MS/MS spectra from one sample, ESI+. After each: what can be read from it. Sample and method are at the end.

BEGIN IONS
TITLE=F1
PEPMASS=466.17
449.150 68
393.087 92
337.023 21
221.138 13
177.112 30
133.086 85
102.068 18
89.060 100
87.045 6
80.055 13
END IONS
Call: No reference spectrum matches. No confident formula. Small ions: 89.060 C4H9O2+, 87.045 C4H7O2+. Often a marker: 89.060 (polyethylene glycol unit); isomers are possible. RT = 1.9 min

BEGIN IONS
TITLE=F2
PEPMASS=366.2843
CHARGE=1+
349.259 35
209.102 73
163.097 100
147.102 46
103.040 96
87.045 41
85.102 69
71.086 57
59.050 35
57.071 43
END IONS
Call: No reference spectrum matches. No confident formula. Small ions: 103.040 C4H7O3+, 85.102 C6H13+, 71.086 C5H11+. RT = 1.9 min

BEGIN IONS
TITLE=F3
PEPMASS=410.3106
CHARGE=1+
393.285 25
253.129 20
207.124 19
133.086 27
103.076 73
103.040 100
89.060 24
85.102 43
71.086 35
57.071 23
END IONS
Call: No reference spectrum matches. No confident formula. Small ions: 103.040 C4H7O3+, 85.102 C6H13+, 71.086 C5H11+. RT = 1.9 min

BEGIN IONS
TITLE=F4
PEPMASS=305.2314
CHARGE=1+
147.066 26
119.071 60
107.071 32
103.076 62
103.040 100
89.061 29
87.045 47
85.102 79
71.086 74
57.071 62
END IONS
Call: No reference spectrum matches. No confident formula. Small ions: 103.040 C4H7O3+, 85.102 C6H13+, 71.086 C5H11+. RT = 1.9 min

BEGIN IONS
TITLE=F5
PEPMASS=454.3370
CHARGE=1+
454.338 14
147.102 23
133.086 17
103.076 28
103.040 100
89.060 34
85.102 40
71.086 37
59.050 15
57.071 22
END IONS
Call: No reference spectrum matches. No confident formula. Small ions: 103.040 C4H7O3+, 85.102 C6H13+, 71.086 C5H11+. RT = 2.0 min

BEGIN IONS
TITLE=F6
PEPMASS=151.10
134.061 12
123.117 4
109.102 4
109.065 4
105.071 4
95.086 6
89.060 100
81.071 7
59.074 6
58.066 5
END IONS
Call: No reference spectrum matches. No confident formula. Small ions: 95.086 C7H11+, 81.071 C6H9+. RT = 2.0 min

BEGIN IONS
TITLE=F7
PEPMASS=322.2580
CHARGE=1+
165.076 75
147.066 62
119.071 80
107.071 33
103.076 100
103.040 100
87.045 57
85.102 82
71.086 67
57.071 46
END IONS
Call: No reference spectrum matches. No confident formula. Small ions: 119.071 C5H11O3+, 103.040 C4H7O3+, 85.102 C6H13+. RT = 2.0 min

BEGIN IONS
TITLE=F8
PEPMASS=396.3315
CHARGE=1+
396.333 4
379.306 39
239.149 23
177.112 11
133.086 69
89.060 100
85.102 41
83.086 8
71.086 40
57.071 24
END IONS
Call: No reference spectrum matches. No confident formula. Small ions: 89.060 C4H9O2+, 85.102 C6H13+, 71.086 C5H11+. Often a marker: 89.060 (polyethylene glycol unit); isomers are possible. RT = 2.0 min

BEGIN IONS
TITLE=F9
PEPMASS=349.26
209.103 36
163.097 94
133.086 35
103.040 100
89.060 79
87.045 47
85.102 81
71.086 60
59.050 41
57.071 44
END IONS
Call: Likely magnesium adduct ion: MgC18H35N3O2+. Confidence 0.54. RT = 2.0 min

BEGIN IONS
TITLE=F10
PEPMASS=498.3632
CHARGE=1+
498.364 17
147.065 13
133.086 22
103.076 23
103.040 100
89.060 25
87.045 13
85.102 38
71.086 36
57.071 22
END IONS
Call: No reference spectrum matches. No confident formula. Small ions: 103.040 C4H7O3+, 85.102 C6H13+, 71.086 C5H11+. RT = 2.0 min

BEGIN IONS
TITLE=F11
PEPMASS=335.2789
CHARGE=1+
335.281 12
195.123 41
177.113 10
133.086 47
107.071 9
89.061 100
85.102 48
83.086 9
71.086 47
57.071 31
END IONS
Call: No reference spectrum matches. No confident formula. Small ions: 89.061 C4H9O2+, 85.102 C6H13+, 71.086 C5H11+. Often a marker: 89.061 (polyethylene glycol unit); isomers are possible. RT = 2.0 min

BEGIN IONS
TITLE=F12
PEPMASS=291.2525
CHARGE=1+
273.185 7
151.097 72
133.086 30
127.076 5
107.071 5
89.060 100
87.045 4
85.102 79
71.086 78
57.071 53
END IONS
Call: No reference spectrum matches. No confident formula. Small ions: 89.060 C4H9O2+, 85.102 C6H13+, 71.086 C5H11+. Often a marker: 89.060 (polyethylene glycol unit); isomers are possible. RT = 2.0 min

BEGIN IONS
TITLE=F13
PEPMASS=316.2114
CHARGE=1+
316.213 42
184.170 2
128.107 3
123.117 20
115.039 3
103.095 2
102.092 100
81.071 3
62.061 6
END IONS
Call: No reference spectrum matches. No confident formula. Small ions: 123.117 C9H15+, 62.061 C2H8NO+. RT = 2.0 min

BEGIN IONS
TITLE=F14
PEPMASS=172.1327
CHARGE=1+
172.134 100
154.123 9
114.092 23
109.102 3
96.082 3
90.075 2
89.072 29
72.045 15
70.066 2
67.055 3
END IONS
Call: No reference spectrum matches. No confident formula. Small ions: 109.102 C8H13+, 72.045 C3H6NO+, 67.055 C5H7+. RT = 2.0 min

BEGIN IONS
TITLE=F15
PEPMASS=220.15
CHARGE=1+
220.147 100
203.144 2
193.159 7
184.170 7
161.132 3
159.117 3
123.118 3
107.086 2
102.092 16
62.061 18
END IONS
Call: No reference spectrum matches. No confident formula. Small ions: 62.061 C2H8NO+. RT = 2.1 min

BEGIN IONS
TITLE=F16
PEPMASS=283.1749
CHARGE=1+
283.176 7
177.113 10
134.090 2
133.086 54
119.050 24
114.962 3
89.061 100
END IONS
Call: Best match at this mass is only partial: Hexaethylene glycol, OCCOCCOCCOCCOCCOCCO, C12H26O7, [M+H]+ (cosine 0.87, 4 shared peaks). No confident formula. Small ions: 89.061 C4H9O2+. Often a marker: 89.061 (polyethylene glycol unit); isomers are possible. RT = 2.1 min

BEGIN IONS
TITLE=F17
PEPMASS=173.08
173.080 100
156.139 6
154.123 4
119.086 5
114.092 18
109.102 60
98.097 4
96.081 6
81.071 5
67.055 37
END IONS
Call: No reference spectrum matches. No confident formula. Small ions: 119.086 C9H11+, 96.081 C6H10N+, 67.055 C5H7+. RT = 2.1 min

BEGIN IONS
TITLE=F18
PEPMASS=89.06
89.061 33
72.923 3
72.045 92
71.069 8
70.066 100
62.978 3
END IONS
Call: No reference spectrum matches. No confident formula. RT = 2.2 min

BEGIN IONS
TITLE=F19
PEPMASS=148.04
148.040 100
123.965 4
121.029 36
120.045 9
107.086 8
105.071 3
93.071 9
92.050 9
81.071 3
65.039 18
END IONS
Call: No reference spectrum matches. No confident formula. Small ions: 92.050 C6H6N+, 65.039 C5H5+. RT = 2.2 min

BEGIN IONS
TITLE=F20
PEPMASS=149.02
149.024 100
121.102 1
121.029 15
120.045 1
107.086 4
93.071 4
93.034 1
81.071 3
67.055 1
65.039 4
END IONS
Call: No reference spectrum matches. No confident formula. Small ions: 93.034 C6H5O+, 65.039 C5H5+. RT = 2.2 min

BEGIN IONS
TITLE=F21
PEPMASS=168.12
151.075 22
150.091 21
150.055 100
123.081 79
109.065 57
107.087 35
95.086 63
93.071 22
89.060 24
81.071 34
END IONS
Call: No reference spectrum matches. No confident formula. RT = 2.2 min

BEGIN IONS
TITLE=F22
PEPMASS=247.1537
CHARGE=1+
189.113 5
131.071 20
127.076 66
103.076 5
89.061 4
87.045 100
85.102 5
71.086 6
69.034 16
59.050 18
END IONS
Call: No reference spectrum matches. No confident formula. Small ions: 87.045 C4H7O2+, 69.034 C4H5O+, 59.050 C3H7O+. RT = 2.2 min

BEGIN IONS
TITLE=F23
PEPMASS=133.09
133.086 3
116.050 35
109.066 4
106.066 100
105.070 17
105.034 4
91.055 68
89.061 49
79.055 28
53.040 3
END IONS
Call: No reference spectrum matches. No confident formula. Small ions: 106.066 C7H8N+, 91.055 C7H7+, 79.055 C6H7+. Often a marker: 91.055 (benzyl or tropylium); isomers are possible. RT = 2.2 min

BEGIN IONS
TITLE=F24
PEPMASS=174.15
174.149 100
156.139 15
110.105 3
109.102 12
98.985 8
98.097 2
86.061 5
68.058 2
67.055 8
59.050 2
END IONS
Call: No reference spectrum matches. No confident formula. Small ions: 98.097 C6H12N+, 86.061 C4H8NO+, 59.050 C3H7O+. RT = 2.2 min

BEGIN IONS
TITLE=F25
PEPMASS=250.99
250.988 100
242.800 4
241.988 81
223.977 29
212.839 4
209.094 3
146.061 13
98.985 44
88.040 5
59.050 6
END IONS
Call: Likely inorganic or metal-containing ion. Confidence 0.80. RT = 2.3 min

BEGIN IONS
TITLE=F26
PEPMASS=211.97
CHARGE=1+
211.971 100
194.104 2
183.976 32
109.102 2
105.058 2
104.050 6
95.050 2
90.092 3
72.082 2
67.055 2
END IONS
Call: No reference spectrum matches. No confident formula. RT = 2.3 min

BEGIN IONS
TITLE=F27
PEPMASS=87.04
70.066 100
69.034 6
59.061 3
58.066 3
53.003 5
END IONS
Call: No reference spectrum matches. No confident formula. RT = 2.3 min

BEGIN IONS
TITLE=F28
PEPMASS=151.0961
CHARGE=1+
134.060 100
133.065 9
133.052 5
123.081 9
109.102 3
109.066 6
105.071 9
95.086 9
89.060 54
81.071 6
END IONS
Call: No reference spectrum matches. No confident formula. Small ions: 89.060 C4H9O2+. Often a marker: 89.060 (polyethylene glycol unit); isomers are possible. RT = 2.3 min

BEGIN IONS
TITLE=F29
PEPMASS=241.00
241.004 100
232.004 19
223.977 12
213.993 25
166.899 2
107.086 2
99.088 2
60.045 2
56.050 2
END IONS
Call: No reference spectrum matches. No confident formula. RT = 2.3 min

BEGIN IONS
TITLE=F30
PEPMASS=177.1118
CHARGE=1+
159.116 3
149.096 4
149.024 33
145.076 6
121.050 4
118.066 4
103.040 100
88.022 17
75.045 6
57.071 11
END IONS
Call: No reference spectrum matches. No confident formula. Small ions: 103.040 C4H7O3+, 75.045 C3H7O2+, 57.071 C4H9+. RT = 2.3 min

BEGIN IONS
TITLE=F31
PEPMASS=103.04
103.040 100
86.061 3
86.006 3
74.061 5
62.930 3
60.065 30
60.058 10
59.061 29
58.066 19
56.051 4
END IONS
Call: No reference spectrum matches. No confident formula. RT = 2.4 min

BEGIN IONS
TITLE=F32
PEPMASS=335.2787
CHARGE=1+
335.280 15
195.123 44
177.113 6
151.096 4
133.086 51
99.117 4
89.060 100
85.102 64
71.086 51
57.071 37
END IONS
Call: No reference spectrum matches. No confident formula. Small ions: 89.060 C4H9O2+, 85.102 C6H13+, 71.086 C5H11+. Often a marker: 89.060 (polyethylene glycol unit); isomers are possible. RT = 2.4 min

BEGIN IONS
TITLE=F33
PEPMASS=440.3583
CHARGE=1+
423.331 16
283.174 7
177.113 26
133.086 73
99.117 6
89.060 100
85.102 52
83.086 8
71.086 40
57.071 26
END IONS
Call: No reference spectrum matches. No confident formula. Small ions: 89.060 C4H9O2+, 85.102 C6H13+, 71.086 C5H11+. Often a marker: 89.060 (polyethylene glycol unit); isomers are possible. RT = 2.4 min

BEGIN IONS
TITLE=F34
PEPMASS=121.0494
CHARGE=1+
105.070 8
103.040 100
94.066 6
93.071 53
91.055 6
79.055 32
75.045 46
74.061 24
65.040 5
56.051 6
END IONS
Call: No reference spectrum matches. No confident formula. Small ions: 103.040 C4H7O3+, 75.045 C3H7O2+, 56.051 C3H6N+. RT = 2.4 min

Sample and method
Sample origin: Mesorhizobium_sp
MS platform: Q Exactive
Preparation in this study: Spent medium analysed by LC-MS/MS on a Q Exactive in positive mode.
Material: spent medium
Strain: URHA0056
Treatment: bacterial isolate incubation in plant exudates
Method: Q Exactive, positive mode, LC-MS/MS
Study: Avena isolates exudates uptake
